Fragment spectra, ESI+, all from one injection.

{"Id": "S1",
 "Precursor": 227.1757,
 "ms2": [[97.069, 8], [97.974, 10], [109.107, 10], [109.970, 9], [114.092, 100, "C6H12NO+"], [115.097, 17], [116.933, 10], [145.928, 19], [161.907, 10], [170.024, 9]]}
Assignment: Ion formula probably C12H23N2O2+. A better scan would help confirm this. Confidence 0.76. Retention 123 s.

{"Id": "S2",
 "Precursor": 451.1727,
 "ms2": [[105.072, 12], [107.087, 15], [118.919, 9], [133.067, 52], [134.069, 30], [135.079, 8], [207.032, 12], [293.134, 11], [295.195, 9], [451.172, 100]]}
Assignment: Composition C24H28NaO7+; not identified further. Another ion of the same compound would help confirm this. Retention 251 s.

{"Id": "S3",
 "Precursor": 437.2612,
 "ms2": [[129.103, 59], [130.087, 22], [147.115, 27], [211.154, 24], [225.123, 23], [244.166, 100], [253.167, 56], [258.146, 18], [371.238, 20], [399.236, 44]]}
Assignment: Formula candidates: C18H37N4O8+ (score 0.08, explains 85%). Retention 135 s.

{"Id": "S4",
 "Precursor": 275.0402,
 "ms2": [[123.001, 10, "C7H4Cl+"], [124.998, 4], [128.063, 4], [129.072, 9, "C10H9+"], [158.977, 100, "C7H5Cl2+"], [159.980, 6], [160.975, 58], [161.979, 4], [196.992, 3], [205.102, 3]]}
Assignment: Ion formula probably C16H13Cl2+. Confidence 0.65. Retention 221 s.

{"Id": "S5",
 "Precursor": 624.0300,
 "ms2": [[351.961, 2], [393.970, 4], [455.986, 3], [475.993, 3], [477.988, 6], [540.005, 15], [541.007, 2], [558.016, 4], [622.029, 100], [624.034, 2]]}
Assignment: Likely inorganic or metal-containing ion. A better scan would help confirm this. Confidence 0.75. Retention 194 s.

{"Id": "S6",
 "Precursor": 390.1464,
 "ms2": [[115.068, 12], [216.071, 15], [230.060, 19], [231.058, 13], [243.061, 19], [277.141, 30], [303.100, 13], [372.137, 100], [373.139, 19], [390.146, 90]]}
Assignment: Losses from the precursor: H2O to 372.137. Formula candidates: C20H19F3N3O2+ (score 0.21, explains 92%). Retention 241 s.

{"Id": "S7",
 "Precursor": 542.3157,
 "ms2": [[104.107, 42, "C5H14NO+"], [146.981, 26, "C2H5NaO4P+"], [184.072, 48], [337.270, 12], [338.272, 7], [439.219, 4], [483.243, 100], [484.245, 21], [485.249, 4], [542.316, 17]]}
Assignment: Ion formula probably C26H50NNaO7P+. A better scan would help confirm this. Confidence 0.60. Retention 341 s.

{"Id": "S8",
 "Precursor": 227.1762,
 "ms2": [[96.082, 7, "C6H10N+"], [100.935, 6], [114.092, 100, "C6H12NO+"], [115.093, 15], [117.943, 4], [138.967, 4], [144.919, 7], [145.932, 14], [193.888, 4], [194.134, 4]]}
Assignment: Ion formula probably C12H23N2O2+. A better scan would help confirm this. Confidence 0.73. Retention 90 s.

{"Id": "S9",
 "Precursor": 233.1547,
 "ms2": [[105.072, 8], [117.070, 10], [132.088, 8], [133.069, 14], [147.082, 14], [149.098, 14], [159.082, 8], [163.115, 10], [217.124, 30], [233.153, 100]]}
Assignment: Ion formula probably C15H21O2+. Retention 306 s.

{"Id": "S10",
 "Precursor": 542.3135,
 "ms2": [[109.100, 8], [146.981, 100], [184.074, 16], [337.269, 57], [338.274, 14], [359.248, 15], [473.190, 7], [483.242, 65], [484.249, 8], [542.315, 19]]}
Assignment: Losses from the precursor: C3H9N to 483.242. Retention 330 s.

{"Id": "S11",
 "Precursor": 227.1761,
 "ms2": [[95.970, 10], [100.933, 18], [107.939, 8], [114.092, 100, "C6H12NO+"], [115.095, 26], [141.013, 8], [143.935, 8], [145.929, 13], [159.971, 13], [163.943, 10]]}
Assignment: Ion formula probably C12H23N2O2+. A better scan would help confirm this. Confidence 0.77. Retention 119 s.

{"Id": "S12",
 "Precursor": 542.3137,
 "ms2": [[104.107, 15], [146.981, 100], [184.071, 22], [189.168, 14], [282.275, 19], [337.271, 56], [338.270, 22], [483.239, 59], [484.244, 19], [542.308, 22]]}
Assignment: Losses from the precursor: C3H9N to 483.239. By mass alone: 104.107 C5H14NO+. Retention 332 s.

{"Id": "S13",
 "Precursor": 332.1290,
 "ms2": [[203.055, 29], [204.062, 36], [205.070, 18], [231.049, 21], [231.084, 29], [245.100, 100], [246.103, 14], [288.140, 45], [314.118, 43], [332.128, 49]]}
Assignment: Losses from the precursor: H2O to 314.118, CO2 to 288.140. Retention 153 s.

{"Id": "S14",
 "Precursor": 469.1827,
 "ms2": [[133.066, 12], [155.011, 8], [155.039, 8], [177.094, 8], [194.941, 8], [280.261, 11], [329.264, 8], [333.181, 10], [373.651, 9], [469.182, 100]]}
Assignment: Ion formula probably C24H30NaO8+. A better scan would help confirm this. Retention 252 s.

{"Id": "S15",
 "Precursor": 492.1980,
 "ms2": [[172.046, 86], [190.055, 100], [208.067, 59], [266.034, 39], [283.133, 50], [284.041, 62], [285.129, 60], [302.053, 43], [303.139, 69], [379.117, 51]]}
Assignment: Formula candidates: C21H35NO10P+ (score 0.08, explains 100%). Retention 59 s.

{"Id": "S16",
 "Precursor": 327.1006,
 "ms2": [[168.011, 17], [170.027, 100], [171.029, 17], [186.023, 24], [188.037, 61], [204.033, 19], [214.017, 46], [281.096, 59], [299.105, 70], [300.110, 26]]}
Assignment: Losses from the precursor: CO to 299.105, CH2O2 to 281.096. Formula candidates: C14H19N2O5S+ (score 0.67, explains 82%). The first would be C14H18N2O5S as [M+H]+. Under C14H19N2O5S+: fragment formulas: 299.105 C13H19N2O4S+, 281.096 C13H17N2O3S+, 214.017 C8H8NO4S+, 204.033 C7H10NO4S+, 186.023 C7H8NO3S+, 170.027 C7H8NO2S+. Retention 58 s.

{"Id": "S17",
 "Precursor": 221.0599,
 "ms2": [[107.061, 54, "C6H7N2+"], [108.068, 72], [109.071, 15], [120.083, 16, "C8H10N+"], [129.104, 16], [170.075, 19], [185.083, 100, "C10H9N4+"], [186.091, 93], [187.097, 23], [221.059, 28, "C10H10ClN4+ precursor"]]}
Assignment: C10H10ClN4+; most likely C10H9ClN4 as [M+H]+. No structure assigned. Confidence 0.75. Retention 34 s.
Structure candidates for C10H9ClN4 [M+H]+, most likely first: 4-N-(6-chloropyridazin-3-yl)benzene-1,4-diamine, Nc1ccc(Nc2ccc(Cl)nn2)cc1 0.22; something else 0.78

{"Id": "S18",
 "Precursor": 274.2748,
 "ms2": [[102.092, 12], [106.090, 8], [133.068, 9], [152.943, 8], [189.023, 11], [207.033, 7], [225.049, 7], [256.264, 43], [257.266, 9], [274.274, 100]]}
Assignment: Ion formula probably C16H36NO2+. Retention 252 s.

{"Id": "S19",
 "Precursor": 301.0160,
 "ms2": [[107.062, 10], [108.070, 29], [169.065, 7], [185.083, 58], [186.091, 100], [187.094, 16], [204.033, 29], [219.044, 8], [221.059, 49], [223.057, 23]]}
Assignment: Losses from the precursor: SO3 to 221.059. Formula candidates: C10H10ClN4O3S+ (score 0.12, explains 76%). Retention 41 s.

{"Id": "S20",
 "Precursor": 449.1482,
 "ms2": [[141.070, 6], [151.016, 8, "C4H8O4P+"], [163.017, 16, "C5H8O4P+"], [175.017, 10], [227.047, 6, "C10H12O4P+"], [260.995, 5, "C5H11O8P2+"], [337.025, 100, "C11H15O8P2+"], [338.027, 18], [393.085, 69, "C15H23O8P2+"], [394.090, 12]]}
Assignment: Ion formula probably C19H31O8P2+. A better scan would help confirm this. Confidence 0.70. Retention 244 s.
Structure candidates for C19H30O8P2 [M+H]+, most likely first: CC(C)(C)c1ccc(OP2(=O)OCC3(COP(=O)(O)OC3)CO2)c(C(C)(C)C)c1 0.32; something else 0.68

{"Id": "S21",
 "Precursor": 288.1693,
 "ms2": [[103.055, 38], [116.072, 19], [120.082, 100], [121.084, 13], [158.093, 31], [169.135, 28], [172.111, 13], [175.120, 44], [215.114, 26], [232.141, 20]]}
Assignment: By mass alone: 116.072 C5H10NO2+. Retention 137 s.

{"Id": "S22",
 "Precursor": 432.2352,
 "ms2": [[107.086, 36, "C8H11+"], [119.086, 100, "C9H11+"], [120.090, 24], [133.066, 55, "C9H9O+"], [134.071, 16], [135.080, 51, "C9H11O+"], [136.084, 15], [178.056, 13], [184.071, 13], [387.031, 13]]}
Assignment: Composition C24H34NO6+; not identified further. A better scan would help confirm this. Confidence 0.94. Retention 302 s.

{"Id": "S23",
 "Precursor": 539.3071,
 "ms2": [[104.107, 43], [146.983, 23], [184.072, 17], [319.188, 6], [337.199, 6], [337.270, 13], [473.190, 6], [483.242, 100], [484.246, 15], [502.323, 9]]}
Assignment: Composition C24H48N2O9P+; not identified further. Another ion of the same compound would help confirm this. Some main peaks are unassigned, so the spectrum may be mixed. Retention 341 s.

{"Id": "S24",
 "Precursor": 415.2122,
 "ms2": [[103.054, 7, "C8H7+"], [107.088, 14, "C8H11+"], [108.088, 7], [119.087, 100, "C9H11+"], [133.067, 43, "C9H9O+"], [163.015, 7], [311.174, 11], [319.199, 7], [321.207, 7], [337.206, 19]]}
Assignment: Ion formula probably C24H31O6+. Confidence 0.87. Retention 318 s.
Structure candidates for C24H30O6 [M+H]+, most likely first: Dimethyldibenzylidene sorbitol, Cc1ccc(C2OC3COC(c4ccc(C)c(C)c4)OC3C(C(O)CO)O2)cc1C 0.09; CCc1ccc(C2OC3COC(c4ccc(CC)cc4)OC3C(C(O)CO)O2)cc1 0.05; something else 0.86

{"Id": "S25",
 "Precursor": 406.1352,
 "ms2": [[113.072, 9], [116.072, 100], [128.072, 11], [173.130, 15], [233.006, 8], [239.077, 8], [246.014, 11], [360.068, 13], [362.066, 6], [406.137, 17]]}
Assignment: By mass alone: 116.072 C5H10NO2+. Retention 231 s.

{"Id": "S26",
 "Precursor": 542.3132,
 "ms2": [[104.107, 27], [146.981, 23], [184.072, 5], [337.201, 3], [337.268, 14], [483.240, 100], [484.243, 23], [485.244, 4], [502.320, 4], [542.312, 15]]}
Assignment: Losses from the precursor: C3H9N to 483.240. By mass alone: 104.107 C5H14NO+. Possible markers: 104.107 (choline). Retention 339 s.

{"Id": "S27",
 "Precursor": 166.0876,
 "ms2": [[91.056, 3], [93.070, 4], [102.049, 4], [103.056, 100, "C8H7+"], [104.058, 18], [105.073, 5], [118.067, 5, "C8H8N+"], [119.073, 4], [120.082, 87, "C8H10N+"], [121.085, 17]]}
Assignment: [M+H]+ of C9H11NO2; best candidate, uncertain: Phenylalanine, NC(Cc1ccccc1)C(=O)O. Confidence 0.66. Retention 35 s.
Structure candidates for C9H11NO2 [M+H]+, most likely first: Phenylalanine, NC(Cc1ccccc1)C(=O)O 0.66; something else 0.34

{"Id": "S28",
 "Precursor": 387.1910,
 "ms2": [[147.118, 6, "C11H15+"], [175.015, 100, "C6H8O4P+"], [176.017, 7], [227.047, 6, "C10H12O4P+"], [231.077, 11, "C10H16O4P+"], [275.067, 20, "C11H16O6P+"], [331.129, 60, "C15H24O6P+"], [332.132, 9], [372.131, 4], [387.188, 3]]}
Assignment: Ion formula probably C19H32O6P+. Confidence 0.66. Retention 289 s.

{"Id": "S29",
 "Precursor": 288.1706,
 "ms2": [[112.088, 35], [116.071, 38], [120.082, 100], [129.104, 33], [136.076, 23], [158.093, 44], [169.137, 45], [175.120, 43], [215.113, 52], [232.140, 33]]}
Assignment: By mass alone: 116.071 C5H10NO2+. Retention 132 s.

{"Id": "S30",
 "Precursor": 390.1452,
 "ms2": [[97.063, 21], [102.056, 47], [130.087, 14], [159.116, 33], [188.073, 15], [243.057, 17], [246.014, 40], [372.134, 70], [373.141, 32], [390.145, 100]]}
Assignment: Losses from the precursor: H2O to 372.134. By mass alone: 102.056 C4H8NO2+. Formula candidates: C20H19F3N3O2+ (score 0.49, explains 93%). Retention 221 s.

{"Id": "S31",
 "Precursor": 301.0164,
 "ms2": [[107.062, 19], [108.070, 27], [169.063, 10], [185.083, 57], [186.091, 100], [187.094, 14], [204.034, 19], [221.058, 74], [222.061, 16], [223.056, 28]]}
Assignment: Losses from the precursor: SO3 to 221.058. Formula candidates: C10H10ClN4O3S+ (score 0.12, explains 75%). Retention 35 s.

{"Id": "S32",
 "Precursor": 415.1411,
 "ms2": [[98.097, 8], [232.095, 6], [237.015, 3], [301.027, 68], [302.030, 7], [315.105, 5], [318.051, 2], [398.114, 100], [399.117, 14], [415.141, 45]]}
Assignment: Ion formula probably C17H21F6N2O3+. A better scan would help confirm this. Retention 194 s.

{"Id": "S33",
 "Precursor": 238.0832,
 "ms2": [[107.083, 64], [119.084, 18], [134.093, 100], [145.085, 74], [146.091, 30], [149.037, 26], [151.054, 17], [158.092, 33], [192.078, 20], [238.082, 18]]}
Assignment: Losses from the precursor: CH2O2 to 192.078. Formula candidates: C10H12N3O4+ (score 0.89, explains 71%). The first would be C10H11N3O4 as [M+H]+. Retention 170 s.

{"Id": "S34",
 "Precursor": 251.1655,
 "ms2": [[95.053, 5], [121.030, 7, "C7H5O2+"], [139.040, 42, "C7H7O3+"], [140.045, 9], [177.092, 27, "C11H13O2+"], [178.096, 11], [195.103, 100, "C11H15O3+"], [196.106, 20], [233.155, 20, "C15H21O2+"], [251.164, 36, "C15H23O3+ precursor"]]}
Assignment: [M+H]+ of C15H22O3, probably 3,5-Di-Tert-Butyl-4-Hydroxybenzoic Acid, CC(C)(C)c1cc(C(=O)O)cc(C(C)(C)C)c1O. Class: Benzene and substituted derivatives. Confidence 0.71. Retention 306 s.
Structure candidates for C15H22O3 [M+H]+, most likely first: 3,5-Di-Tert-Butyl-4-Hydroxybenzoic Acid, CC(C)(C)c1cc(C(=O)O)cc(C(C)(C)C)c1O 0.71; something else 0.29

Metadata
Sample origin: Homo sapiens
Acquired on: maXis
Method: organic extract, maXis
Material: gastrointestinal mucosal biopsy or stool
Data set: Human dataset
MassIVE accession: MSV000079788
